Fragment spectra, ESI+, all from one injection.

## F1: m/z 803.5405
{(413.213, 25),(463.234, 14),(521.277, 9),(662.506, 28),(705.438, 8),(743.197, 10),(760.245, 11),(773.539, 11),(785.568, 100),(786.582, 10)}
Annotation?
Ion formula probably C48H76NaO8+. tR 1880 s.

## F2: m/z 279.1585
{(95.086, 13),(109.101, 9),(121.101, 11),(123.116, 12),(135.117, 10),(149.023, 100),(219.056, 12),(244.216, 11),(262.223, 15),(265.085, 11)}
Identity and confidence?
Ion C16H23O4+, likely [M+H]+ of C16H22O4; structure open. Class: Benzene and substituted derivatives. This scan alone may not settle the call. Confidence 0.92. tR 1882 s.
Candidates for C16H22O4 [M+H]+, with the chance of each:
Dibutyl phthalate, CCCCOC(=O)c1ccccc1C(=O)OCCCC: 30%
Diisobutyl phthalate, CC(C)COC(=O)c1ccccc1C(=O)OCC(C)C: 6%
MEHP, CCCCC(CC)COC(=O)c1ccccc1C(=O)O: 4%
other: 60%
Assigned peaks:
95.086 C7H11+ loss of C9H12O4
109.101 C8H13+ loss of C8H10O4
121.101 C9H13+ loss of C7H10O4
123.116 C9H15+ loss of C7H8O4
135.117 C10H15+ loss of C6H8O4
149.023 C8H5O3+ loss of C8H18O

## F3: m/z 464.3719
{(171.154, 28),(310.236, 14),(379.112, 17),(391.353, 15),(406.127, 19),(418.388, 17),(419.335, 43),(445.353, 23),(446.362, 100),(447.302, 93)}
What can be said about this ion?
Ion formula probably C28H50NO4+. tR 1884 s.

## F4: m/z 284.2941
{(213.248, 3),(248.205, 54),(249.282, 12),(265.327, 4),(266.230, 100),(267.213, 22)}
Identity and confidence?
Ion formula probably C18H38NO+. Some main peaks are unassigned, so the spectrum may be mixed. tR 1901 s.

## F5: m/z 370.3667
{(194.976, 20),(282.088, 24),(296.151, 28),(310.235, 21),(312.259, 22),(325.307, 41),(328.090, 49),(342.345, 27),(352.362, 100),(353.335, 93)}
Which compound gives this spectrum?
Ion formula probably C23H48NO2+. Some main peaks are unassigned, so the spectrum may be mixed. tR 1902 s.

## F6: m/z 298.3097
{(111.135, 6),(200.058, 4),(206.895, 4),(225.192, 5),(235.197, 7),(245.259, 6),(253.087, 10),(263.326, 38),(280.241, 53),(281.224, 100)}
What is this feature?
Ion formula probably C19H40NO+. tR 1903 s.

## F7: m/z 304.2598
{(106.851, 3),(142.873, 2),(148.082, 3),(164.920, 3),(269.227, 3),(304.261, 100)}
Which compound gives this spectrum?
Composition C18H35NNaO+; not identified further. This ion alone may not settle the call. tR 1906 s.

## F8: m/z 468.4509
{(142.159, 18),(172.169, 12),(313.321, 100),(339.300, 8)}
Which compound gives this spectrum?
Ion formula probably C28H58N3O2+. Class: Carboxylic acids and derivatives. Confidence 0.62. tR 1908 s.
Assigned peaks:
142.159 C9H20N+
172.169 C10H22NO+
313.321 C19H41N2O+ loss of C9H17NO
339.300 C20H39N2O2+ loss of C8H19N

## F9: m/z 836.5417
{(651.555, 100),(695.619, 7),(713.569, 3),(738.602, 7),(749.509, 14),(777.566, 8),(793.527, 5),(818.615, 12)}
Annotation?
Composition C46H79NO10P+; not identified further. Class: Glycerophospholipids. This scan alone may not settle the call. Confidence 0.96. tR 1918 s.
Assigned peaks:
651.555 C40H75O6+ loss of C6H4NO4P
749.509 C43H74O8P+ loss of C3H5NO2

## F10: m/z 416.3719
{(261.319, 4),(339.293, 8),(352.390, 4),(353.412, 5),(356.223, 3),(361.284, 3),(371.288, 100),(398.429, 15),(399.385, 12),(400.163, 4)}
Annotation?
Ion formula probably C24H50NO4+. Some main peaks are unassigned, so the spectrum may be mixed. tR 1934 s.

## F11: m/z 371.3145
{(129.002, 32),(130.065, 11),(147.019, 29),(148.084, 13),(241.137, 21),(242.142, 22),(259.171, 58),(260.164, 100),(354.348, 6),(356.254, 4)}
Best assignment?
Composition C22H43O4+; not identified further. This scan alone may not settle the call. Some main peaks are unassigned, so the spectrum may be mixed. tR 1941 s.

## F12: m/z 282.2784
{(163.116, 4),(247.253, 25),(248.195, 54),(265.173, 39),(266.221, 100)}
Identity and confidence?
Ion formula probably C18H36NO+. This scan alone may not settle the call. Some main peaks are unassigned, so the spectrum may be mixed. tR 1942 s.

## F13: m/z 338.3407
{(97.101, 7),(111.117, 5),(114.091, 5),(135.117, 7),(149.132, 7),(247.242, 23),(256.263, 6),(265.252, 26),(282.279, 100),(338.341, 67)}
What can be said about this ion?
Ion C22H44NO+, likely [M+H]+ of C22H43NO; structure open. Confidence 0.95. tR 1951 s.
Candidates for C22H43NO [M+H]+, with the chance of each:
N-tert-butyloctadec-9-enamide, CCCCCCCCC=CCCCCCCCC(=O)NC(C)(C)C: 12%
other: 88%
Assigned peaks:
97.101 C7H13+
111.117 C8H15+
114.091 C6H12NO+
135.117 C10H15+
149.132 C11H17+ loss of C11H27NO
256.263 C16H34NO+ loss of C6H10
265.252 C18H33O+ loss of C4H11N
282.279 C18H36NO+ loss of C4H8
338.341 C22H44NO+ (precursor)

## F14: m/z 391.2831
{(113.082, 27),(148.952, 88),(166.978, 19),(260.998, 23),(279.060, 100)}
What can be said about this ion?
Ion formula probably C24H39O4+. This scan alone may not settle the call. Some main peaks are unassigned, so the spectrum may be mixed. tR 1957 s.

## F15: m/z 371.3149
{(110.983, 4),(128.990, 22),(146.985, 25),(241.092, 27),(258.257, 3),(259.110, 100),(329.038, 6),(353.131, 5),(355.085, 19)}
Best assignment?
Composition C22H43O4+; not identified further. This scan alone may not settle the call. Some main peaks are unassigned, so the spectrum may be mixed. tR 1967 s.

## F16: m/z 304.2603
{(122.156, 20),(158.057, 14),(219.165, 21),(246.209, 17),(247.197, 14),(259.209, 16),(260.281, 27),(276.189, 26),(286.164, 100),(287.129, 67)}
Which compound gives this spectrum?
Composition C18H35NNaO+; not identified further. This ion alone may not settle the call. Some main peaks are unassigned, so the spectrum may be mixed. tR 1971 s.

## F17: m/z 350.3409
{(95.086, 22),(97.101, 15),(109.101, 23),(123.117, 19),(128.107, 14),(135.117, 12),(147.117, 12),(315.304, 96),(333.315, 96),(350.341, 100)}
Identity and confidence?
Tentatively the lipid FA 23:2 amide (C23H43NO, [M+H]+). Confidence 0.74. tR 1971 s.
Assigned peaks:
95.086 C7H11+
97.101 C7H13+
109.101 C8H13+
123.117 C9H15+
128.107 C7H14NO+
135.117 C10H15+
147.117 C11H15+
315.304 C23H39+ loss of H2O + NH3
333.315 C23H41O+ loss of NH3
350.341 C23H44NO+ (precursor)

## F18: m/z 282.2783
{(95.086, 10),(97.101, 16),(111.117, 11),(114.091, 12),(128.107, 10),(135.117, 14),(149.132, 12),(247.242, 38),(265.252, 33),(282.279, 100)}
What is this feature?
Tentatively the lipid FA 18:1 amide (C18H35NO, [M+H]+). Confidence 0.53. tR 1973 s.
Assigned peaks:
95.086 C7H11+ loss of C11H25NO
97.101 C7H13+ loss of C11H23NO
111.117 C8H15+ loss of C10H21NO
114.091 C6H12NO+ loss of C12H24
128.107 C7H14NO+ loss of C11H22
135.117 C10H15+ loss of C8H21NO
149.132 C11H17+ loss of C7H19NO
247.242 C18H31+ loss of H2O + NH3
265.252 C18H33O+ loss of NH3
282.279 C18H36NO+ (precursor)

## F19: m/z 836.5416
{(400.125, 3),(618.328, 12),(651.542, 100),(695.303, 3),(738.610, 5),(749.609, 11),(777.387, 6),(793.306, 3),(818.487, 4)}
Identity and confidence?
Ion formula probably C46H79NO10P+. tR 1982 s.

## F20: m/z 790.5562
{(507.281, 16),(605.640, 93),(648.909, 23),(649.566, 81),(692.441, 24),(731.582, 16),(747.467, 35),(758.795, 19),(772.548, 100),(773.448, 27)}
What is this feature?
Ion formula probably C42H81NO10P+. Some main peaks are unassigned, so the spectrum may be mixed. tR 1985 s.

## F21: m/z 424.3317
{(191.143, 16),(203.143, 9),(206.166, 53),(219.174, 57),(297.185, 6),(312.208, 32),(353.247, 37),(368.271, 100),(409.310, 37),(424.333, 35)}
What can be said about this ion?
Precursor loses C4H8 to 368.271. Candidate ion formulas, none certain: C27H42N3O+ (score 0.25, explains 91%); C25H47NO2P+ (score 0.11, explains 100%). tR 1989 s.

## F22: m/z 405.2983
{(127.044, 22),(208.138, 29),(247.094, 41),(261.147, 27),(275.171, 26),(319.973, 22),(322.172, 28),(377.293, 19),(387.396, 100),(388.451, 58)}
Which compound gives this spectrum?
Ion formula probably C25H41O4+. This scan alone may not settle the call. Some main peaks are unassigned, so the spectrum may be mixed. tR 1992 s.

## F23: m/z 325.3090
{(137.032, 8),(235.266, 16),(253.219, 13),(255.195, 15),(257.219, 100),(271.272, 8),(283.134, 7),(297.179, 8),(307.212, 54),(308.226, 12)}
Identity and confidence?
Ion formula probably C21H41O2+. This scan alone may not settle the call. Some main peaks are unassigned, so the spectrum may be mixed. tR 2009 s.

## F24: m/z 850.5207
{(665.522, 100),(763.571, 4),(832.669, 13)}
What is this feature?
Composition C46H77NO11P+; not identified further. This scan alone may not settle the call. tR 2013 s.

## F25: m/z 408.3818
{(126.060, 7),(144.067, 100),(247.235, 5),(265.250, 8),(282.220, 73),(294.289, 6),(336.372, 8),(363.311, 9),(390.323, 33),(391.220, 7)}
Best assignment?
Composition C26H50NO2+; not identified further. This scan alone may not settle the call. Some main peaks are unassigned, so the spectrum may be mixed. tR 2018 s.

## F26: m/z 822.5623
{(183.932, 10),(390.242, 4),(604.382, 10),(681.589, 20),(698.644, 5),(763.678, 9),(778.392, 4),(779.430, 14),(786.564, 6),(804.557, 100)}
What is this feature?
Probably PC 38:6;O, C46H80NO9P, as [M+H]+. This scan alone may not settle the call. Confidence 0.72. tR 2025 s.
Assigned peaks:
804.557 C46H79NO8P+ loss of H2O

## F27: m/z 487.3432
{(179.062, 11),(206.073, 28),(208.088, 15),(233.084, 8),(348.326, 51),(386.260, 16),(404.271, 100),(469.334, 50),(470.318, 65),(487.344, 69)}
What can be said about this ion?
Precursor loses NH3 to 470.318, H2O to 469.334. Candidate ion formulas, none certain: C30H48ClN2O+ (score 0.27, explains 100%). tR 2034 s.

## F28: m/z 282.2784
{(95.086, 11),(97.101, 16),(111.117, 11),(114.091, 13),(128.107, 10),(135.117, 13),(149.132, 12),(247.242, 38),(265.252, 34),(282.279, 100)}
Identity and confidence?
Tentatively the lipid FA 18:1 amide (C18H35NO, [M+H]+). Confidence 0.53. tR 2040 s.
Assigned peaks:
95.086 C7H11+ loss of C11H25NO
97.101 C7H13+ loss of C11H23NO
111.117 C8H15+ loss of C10H21NO
114.091 C6H12NO+ loss of C12H24
128.107 C7H14NO+ loss of C11H22
135.117 C10H15+ loss of C8H21NO
149.132 C11H17+ loss of C7H19NO
247.242 C18H31+ loss of H2O + NH3
265.252 C18H33O+ loss of NH3
282.279 C18H36NO+ (precursor)

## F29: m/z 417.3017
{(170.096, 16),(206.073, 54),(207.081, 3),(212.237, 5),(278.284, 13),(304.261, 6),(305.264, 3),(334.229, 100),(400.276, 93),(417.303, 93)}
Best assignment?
Precursor loses NH3 to 400.276. Low-mass fragments fit 170.096 C12H12N+. Candidate ion formulas, none certain: C26H42ClN2+ (score 0.35, explains 92%). tR 2040 s.

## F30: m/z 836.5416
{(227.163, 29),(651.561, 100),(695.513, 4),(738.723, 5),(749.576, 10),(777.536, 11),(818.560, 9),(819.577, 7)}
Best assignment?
Composition C46H79NO10P+; not identified further. Class: Glycerophospholipids. This scan alone may not settle the call. Confidence 0.96. tR 2049 s.
Assigned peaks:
227.163 C13H23O3+

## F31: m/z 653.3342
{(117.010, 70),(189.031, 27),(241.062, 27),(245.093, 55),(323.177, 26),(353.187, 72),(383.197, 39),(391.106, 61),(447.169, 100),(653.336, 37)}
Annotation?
Ion formula probably C34H55O8P2+. Confidence 0.57. tR 2049 s.
Assigned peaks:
189.031 C7H10O4P+
241.062 C11H14O4P+
245.093 C11H18O4P+
323.177 C18H28O3P+
353.187 C19H30O4P+
383.197 C20H32O5P+
391.106 C16H25O7P2+
447.169 C20H33O7P2+
653.336 C34H55O8P2+ (precursor)

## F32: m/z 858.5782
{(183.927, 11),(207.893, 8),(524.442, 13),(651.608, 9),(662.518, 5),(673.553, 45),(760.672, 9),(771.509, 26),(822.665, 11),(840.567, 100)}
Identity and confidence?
Ion formula probably C46H85NO11P+. This scan alone may not settle the call. tR 2063 s.

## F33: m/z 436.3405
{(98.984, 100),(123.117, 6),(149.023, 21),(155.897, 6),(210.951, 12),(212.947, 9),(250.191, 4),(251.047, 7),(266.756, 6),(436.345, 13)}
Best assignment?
Ion formula probably C26H46NO4+. Some main peaks are unassigned, so the spectrum may be mixed. tR 2065 s.

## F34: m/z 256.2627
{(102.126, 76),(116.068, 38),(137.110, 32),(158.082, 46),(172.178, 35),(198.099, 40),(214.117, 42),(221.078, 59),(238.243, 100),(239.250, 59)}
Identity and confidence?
Ion formula probably C16H34NO+. Some main peaks are unassigned, so the spectrum may be mixed. tR 2067 s.

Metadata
Species: Mus musculus
MS platform: LTQ Orbitrap Velos
Study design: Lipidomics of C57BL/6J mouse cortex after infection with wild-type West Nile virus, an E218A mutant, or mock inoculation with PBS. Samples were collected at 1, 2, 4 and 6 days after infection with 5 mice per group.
Sample: strain: C57BL/6J; method: LC-MS/MS lipidomics, positive mode, C18 150 mm; time: 6 days; treatment: West Nile virus E218A mutant; extract: MPLEx chloroform/methanol, lipid phase; material: brain cortex
Dataset: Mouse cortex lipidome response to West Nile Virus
